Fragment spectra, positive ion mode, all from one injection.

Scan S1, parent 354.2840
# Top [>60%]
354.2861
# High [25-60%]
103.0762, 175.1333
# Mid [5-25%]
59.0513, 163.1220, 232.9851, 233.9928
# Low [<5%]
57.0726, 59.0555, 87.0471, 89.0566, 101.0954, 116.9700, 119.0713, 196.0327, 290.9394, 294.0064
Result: C17H40NO6+; most likely C17H36O6 as [M+NH4]+. No structure assigned. A better scan would help confirm this. It comes off at 9.7 min.
Peak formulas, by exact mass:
  m/z 101.0954 C6H13O+
  m/z 103.0762 C5H11O2+
  m/z 175.1333 C9H19O3+
  m/z 354.2861 C17H40NO6+ (precursor)
Chance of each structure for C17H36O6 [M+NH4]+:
  CCCCOCCOCCOCOCCOCCOCCCC (15%)
  none of these (85%)

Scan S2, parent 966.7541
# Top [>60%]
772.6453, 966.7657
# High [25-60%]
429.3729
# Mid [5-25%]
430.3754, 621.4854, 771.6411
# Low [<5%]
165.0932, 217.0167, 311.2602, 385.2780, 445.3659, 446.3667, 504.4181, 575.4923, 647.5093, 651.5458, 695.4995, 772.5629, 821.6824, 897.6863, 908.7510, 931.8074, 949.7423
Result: Tentative composition C63H100NO6+. A better scan would help confirm this. It comes off at 9.8 min.
Peak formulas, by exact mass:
  m/z 429.3729 C29H49O2+
  m/z 445.3659 C29H49O3+
  m/z 621.4854 C41H65O4+
  m/z 771.6411 C56H83O+
  m/z 772.6453 C48H86NO6+
  m/z 966.7657 C63H100NO6+ (precursor)

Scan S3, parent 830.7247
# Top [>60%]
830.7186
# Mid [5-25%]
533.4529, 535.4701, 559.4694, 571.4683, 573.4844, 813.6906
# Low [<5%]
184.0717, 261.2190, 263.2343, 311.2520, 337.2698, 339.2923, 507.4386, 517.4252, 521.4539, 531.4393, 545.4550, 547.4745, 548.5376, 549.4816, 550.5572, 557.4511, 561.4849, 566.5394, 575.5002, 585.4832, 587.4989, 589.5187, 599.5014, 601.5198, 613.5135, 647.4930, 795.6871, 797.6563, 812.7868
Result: Ion formula C52H96NO6+; adduct and structure open. It comes off at 9.9 min.

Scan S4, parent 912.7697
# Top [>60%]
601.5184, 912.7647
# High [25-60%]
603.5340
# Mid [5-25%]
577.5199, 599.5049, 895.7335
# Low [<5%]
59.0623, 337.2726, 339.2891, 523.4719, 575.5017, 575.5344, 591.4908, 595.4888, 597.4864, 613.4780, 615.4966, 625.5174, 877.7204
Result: Tentative composition C57H102NO7+. It comes off at 9.9 min.
Peak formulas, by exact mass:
  m/z 575.5017 C37H67O4+
  m/z 577.5199 C37H69O4+
  m/z 597.4864 C39H65O4+
  m/z 599.5049 C39H67O4+
  m/z 601.5184 C39H69O4+
  m/z 603.5340 C39H71O4+
  m/z 625.5174 C41H69O4+
  m/z 912.7647 C57H102NO7+ (precursor)

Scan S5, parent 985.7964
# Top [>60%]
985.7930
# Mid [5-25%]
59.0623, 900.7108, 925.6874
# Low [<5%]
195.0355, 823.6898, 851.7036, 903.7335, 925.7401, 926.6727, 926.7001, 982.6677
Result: Ion formula C63H105N2O6+; adduct and structure open. This ion alone may not settle the call. It comes off at 10.0 min.

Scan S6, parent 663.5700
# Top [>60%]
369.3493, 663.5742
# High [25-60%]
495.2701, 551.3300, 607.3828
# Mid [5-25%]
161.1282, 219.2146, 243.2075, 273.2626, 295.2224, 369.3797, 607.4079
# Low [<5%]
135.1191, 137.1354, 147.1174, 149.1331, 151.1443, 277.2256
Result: Ion formula C45H75O3+; adduct and structure open. This ion alone may not settle the call. It comes off at 10.1 min.

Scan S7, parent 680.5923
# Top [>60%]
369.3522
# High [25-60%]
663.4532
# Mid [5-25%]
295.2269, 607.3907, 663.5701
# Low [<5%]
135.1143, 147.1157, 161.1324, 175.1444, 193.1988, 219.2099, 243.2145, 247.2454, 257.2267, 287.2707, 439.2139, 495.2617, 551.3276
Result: [M+NH4]+ of C45H74O3; a weak lead is CCCc1oc(CCCCCCCCC(=O)OC2CCC3(C)C(=CCC4C3CCC3(C)C(C(C)CCCC(C)C)CCC43)C2)c(C)c1C or something close to it. Likely class: Steroids and steroid derivatives. It comes off at 10.1 min.
Peak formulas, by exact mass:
  m/z 295.2269 C18H31O3+
  m/z 369.3522 C27H45+
  m/z 663.5701 C45H75O3+ (NH3 lost)

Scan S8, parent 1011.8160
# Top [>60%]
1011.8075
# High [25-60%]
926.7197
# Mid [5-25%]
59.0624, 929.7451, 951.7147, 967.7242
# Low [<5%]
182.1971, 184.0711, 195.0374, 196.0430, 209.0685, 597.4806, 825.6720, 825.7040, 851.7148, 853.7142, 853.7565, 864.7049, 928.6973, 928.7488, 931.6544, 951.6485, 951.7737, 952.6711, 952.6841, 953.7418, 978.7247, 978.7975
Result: Tentative composition C65H107N2O6+. This ion alone may not settle the call. It comes off at 10.2 min.
Peak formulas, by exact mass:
  m/z 825.7040 C52H93N2O5+
  m/z 851.7148 C55H95O6+
  m/z 853.7142 C57H93N2O3+
  m/z 926.7197 C60H96NO6+ (C5H11N lost)
  m/z 953.7418 C62H99NO6+•
  m/z 1011.8075 C65H107N2O6+ (precursor)

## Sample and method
Source: Homo sapiens
Study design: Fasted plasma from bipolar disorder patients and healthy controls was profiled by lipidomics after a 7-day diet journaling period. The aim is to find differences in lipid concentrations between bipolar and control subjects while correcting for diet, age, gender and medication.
This injection: clinical group: healthy control; method: positive mode QTOF; material: fasted plasma
Dataset: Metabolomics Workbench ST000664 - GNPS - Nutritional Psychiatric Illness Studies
